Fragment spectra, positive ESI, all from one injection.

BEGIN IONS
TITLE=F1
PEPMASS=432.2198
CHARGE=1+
432.2200 999 C24H34NO4S+ (precursor)
414.2099 255 C24H32NO3S+ loss of H2O
401.1984 91
400.1939 386 C23H30NO3S+ loss of CH4O
390.1729 118 C21H28NO4S+ loss of C3H6
383.1875 87
382.1835 275 C23H28NO2S+ loss of CH6O2
370.1833 153 C22H28NO2S+ loss of C2H6O2
358.1473 114 C20H24NO3S+ loss of C4H10O
354.1894 104 C22H28NOS+ loss of C2H6O3
300.1054 83 C17H18NO2S+
272.2086 95
271.2054 120 C19H27O+
264.1050 89 C14H18NO2S+
253.1953 109 C19H25+
177.1639 111 C13H21+
133.0862 90
121.1012 102 C9H13+
119.0859 272 C9H11+
107.0856 131 C8H11+
105.0699 88 C8H9+
89.0597 154
END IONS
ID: Best ion formula, uncertain: C24H34NO4S+. Confidence 0.59. Observed at 5.5 min.

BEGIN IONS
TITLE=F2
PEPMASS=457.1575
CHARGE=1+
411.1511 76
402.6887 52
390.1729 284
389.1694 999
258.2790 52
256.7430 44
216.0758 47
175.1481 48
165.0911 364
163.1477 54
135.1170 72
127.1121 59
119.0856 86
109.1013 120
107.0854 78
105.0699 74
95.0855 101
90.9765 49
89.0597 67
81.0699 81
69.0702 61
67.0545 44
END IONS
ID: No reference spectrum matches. Formula candidates: C27H25N2O3S+ 0.80. The first would be C27H24N2O3S as [M+H]+. Under C27H25N2O3S+: main product ions: 165.0911 C10H13O2+, 135.1170 C10H15+, 127.1121 C8H15O+, 119.0856 C9H11+, 109.1013 C8H13+, 107.0854 C8H11+, 105.0699 C8H9+, 95.0855 C7H11+, 81.0699 C6H9+, 69.0702 C5H9+, 67.0545 C5H7+. Observed at 5.6 min.

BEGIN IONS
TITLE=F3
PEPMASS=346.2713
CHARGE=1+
346.2715 999 C20H37NNaO2+ (precursor)
331.2838 34
221.1173 20
165.0910 17 C10H13O2+
163.0753 18
151.0965 227
133.0861 34
125.1326 35 C9H17+
123.0807 9
111.1169 47 C8H15+
97.1011 38 C7H13+
97.0647 11 C6H9O+
95.0855 9
90.9767 17
89.0597 117
85.1014 10 C6H13+
83.0856 29 C6H11+
71.0858 12 C5H11+
69.0701 43 C5H9+
67.0545 10 C5H7+
57.0704 30 C4H9+
55.0547 9
END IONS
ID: Tentatively the lipid NAE 18:2 (C20H37NO2, [M+Na]+). Another ion of the same compound would help confirm this. Confidence 0.62. Observed at 6.0 min.

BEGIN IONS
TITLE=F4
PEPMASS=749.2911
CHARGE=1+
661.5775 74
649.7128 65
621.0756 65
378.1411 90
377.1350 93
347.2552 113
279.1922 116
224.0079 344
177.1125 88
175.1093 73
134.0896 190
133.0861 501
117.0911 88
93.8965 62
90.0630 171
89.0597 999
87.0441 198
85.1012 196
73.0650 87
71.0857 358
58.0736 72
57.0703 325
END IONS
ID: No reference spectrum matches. Formula candidates: C39H45N2O13+ 0.11. Low-mass fragments fit 133.0861 C6H13O3+, 117.0911 C6H13O2+, 89.0597 C4H9O2+, 87.0441 C4H7O2+, 85.1012 C6H13+, 73.0650 C4H9O+, 71.0857 C5H11+, 57.0703 C4H9+. Often a marker: 133.0861 (polyethylene glycol unit), 89.0597 (polyethylene glycol unit); isomers are possible. Observed at 6.0 min.

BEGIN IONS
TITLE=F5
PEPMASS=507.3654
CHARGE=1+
507.3652 125 C28H52NaO6+ (precursor)
482.3382 76
459.8087 78
394.9150 57
356.3523 62
284.1916 111
283.1880 999 C14H28NaO4+
247.1670 144 C14H24NaO2+
175.1483 75 C13H19+
142.9028 57
106.0208 60
105.0699 114 C8H9+
97.1013 106 C7H13+
97.0648 93 C6H9O+
95.0855 108 C7H11+
91.8901 75
91.8876 133
90.9767 140
89.0598 130
81.0701 89 C6H9+
81.0212 66
71.0858 100 C5H11+
END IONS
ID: Best ion formula, uncertain: C28H52NaO6+. Confidence 0.55. Observed at 6.4 min.

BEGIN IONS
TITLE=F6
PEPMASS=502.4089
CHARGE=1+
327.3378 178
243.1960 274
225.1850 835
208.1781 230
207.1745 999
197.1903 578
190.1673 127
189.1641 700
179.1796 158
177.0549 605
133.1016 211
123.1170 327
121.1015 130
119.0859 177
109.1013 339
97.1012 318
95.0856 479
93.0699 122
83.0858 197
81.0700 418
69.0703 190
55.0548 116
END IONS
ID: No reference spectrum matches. Formula candidates: C28H56NO6+ 0.40. Low-mass fragments fit 133.1016 C10H13+, 123.1170 C9H15+, 121.1015 C9H13+, 119.0859 C9H11+, 109.1013 C8H13+, 97.1012 C7H13+, 95.0856 C7H11+, 93.0699 C7H9+, 83.0858 C6H11+, 81.0700 C6H9+, 69.0703 C5H9+. Observed at 6.4 min.

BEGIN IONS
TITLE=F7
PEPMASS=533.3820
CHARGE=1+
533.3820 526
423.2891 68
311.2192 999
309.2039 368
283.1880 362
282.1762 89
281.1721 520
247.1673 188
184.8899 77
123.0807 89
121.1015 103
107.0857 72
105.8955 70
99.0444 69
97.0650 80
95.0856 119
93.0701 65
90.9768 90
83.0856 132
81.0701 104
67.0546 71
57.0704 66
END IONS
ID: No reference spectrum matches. Formula: undetermined. Low-mass fragments fit 123.0807 C8H11O+, 121.1015 C9H13+, 107.0857 C8H11+, 99.0444 C5H7O2+, 97.0650 C6H9O+, 95.0856 C7H11+, 93.0701 C7H9+, 83.0856 C6H11+, 81.0701 C6H9+, 67.0546 C5H7+, 57.0704 C4H9+. Observed at 6.7 min.

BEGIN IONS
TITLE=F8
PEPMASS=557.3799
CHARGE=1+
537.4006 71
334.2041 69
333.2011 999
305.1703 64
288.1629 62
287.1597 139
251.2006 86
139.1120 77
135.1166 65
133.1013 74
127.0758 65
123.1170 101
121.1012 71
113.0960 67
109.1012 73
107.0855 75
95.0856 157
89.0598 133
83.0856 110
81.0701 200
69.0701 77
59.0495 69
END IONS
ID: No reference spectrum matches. Formula: undetermined. Low-mass fragments fit 139.1120 C9H15O+, 135.1166 C10H15+, 133.1013 C10H13+, 127.0758 C7H11O2+, 123.1170 C9H15+, 121.1012 C9H13+, 113.0960 C7H13O+, 109.1012 C8H13+, 107.0855 C8H11+, 95.0856 C7H11+, 89.0598 C4H9O2+, 83.0856 C6H11+, 81.0701 C6H9+, 69.0701 C5H9+, 59.0495 C3H7O+. Observed at 6.7 min.

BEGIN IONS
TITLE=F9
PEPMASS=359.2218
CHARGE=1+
342.2141 184
341.2109 999 C22H29O3+ loss of H2O
273.6992 47
261.1485 79 C16H21O3+ loss of C6H10O
219.1016 157 C13H15O3+
179.9474 51
163.0752 75 C10H11O2+
143.1540 52
126.0218 49
99.0441 59 C5H7O2+
91.8876 76
81.0698 47 C6H9+
55.0546 34
53.9722 37
END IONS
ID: Ion C22H31O4+, likely [M+H]+ of C22H30O4; structure open. Confidence 0.82. Observed at 6.8 min.
Candidates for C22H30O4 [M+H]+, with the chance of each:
Cannabidiolic acid, C=C(C)C1CCC(C)=CC1c1c(O)cc(CCCCC)c(C(=O)O)c1O (0.23)
other (0.77)

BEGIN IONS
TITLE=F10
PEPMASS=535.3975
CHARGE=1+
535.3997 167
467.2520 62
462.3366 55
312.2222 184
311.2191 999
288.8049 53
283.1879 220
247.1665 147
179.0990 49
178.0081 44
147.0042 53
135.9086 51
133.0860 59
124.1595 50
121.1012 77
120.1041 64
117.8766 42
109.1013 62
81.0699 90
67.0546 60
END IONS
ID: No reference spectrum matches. Formula: undetermined. Low-mass fragments fit 133.0860 C6H13O3+, 121.1012 C9H13+, 109.1013 C8H13+, 81.0699 C6H9+, 67.0546 C5H7+. Observed at 6.8 min.

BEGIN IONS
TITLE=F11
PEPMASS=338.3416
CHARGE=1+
338.3416 999 C22H44NO+ (precursor)
321.3154 281 C22H41O+ loss of NH3
303.3042 275 C22H39+ loss of H2O + NH3
209.0785 270
184.8895 457
149.1326 191 C11H17+
135.1170 252 C10H15+
123.1170 169 C9H15+
123.0805 170 C8H11O+
121.1014 190 C9H13+
111.1170 251 C8H15+
111.0807 172 C7H11O+
109.1011 324 C8H13+
97.1012 564 C7H13+
97.0648 192 C6H9O+
95.0855 387 C7H11+
85.1014 202 C6H13+
83.0857 446 C6H11+
81.0700 365 C6H9+
71.0857 224 C5H11+
69.0702 454 C5H9+
57.0704 384 C4H9+
END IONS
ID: Tentatively the lipid FA 22:1 amide (C22H43NO, [M+H]+). Confidence 0.56. Observed at 7.0 min.

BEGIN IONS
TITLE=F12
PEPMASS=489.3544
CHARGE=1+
489.3551 220 C28H50NaO5+ (precursor)
454.1721 53
428.1869 57
388.9617 52
363.2545 51
348.2406 53
284.8151 73
269.2050 49
266.1802 108
265.1774 999 C14H26NaO3+
247.1667 329 C14H24NaO2+
179.0555 52
171.1802 48
164.0556 52
109.1014 52 C8H13+
103.9200 48
99.0442 59 C5H7O2+
97.0648 65 C6H9O+
90.9763 75
65.9237 44
58.9346 37
END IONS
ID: Best ion formula, uncertain: C28H50NaO5+. Confidence 0.55. Observed at 7.0 min.

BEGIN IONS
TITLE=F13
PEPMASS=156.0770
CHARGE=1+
140.1184 72
139.1232 74
138.1028 152
114.1026 328
113.1073 95
112.0868 157 C5H10N3+ loss of CO2
111.0917 248
111.0748 62
110.0713 999 C5H8N3+ loss of CH2O2
98.0964 120
98.0600 59 C5H8NO+ loss of CH2N2O
97.0760 265 C5H9N2+ loss of CHNO2
97.0648 57
87.0917 80
87.0552 158 C3H7N2O+ loss of C3H3NO
85.0761 104 C4H9N2+ loss of C2HNO2
83.0605 70 C4H7N2+ loss of C2H3NO2
72.0810 134 C4H10N+ loss of C2N2O2
70.0653 157 C4H8N+ loss of C2H2N2O2
69.0449 385 C3H5N2+ loss of C3H5NO2
59.0608 62 C2H7N2+ loss of C4H3NO2
58.0655 79 C3H8N+ loss of C3H2N2O2
END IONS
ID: Tentatively histidine, NC(Cc1c[nH]cn1)C(=O)O (C6H9N3O2, [M+H]+). Confidence 0.62. Observed at 7.8 min.
Candidates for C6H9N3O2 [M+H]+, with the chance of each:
histidine, NC(Cc1c[nH]cn1)C(=O)O (0.62)
other (0.38)

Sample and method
Organism or sample type: Homo sapiens
Instrument: Q Exactive
Sample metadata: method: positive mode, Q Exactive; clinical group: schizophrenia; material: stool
Dataset: Schizophrenia and aging study
MassIVE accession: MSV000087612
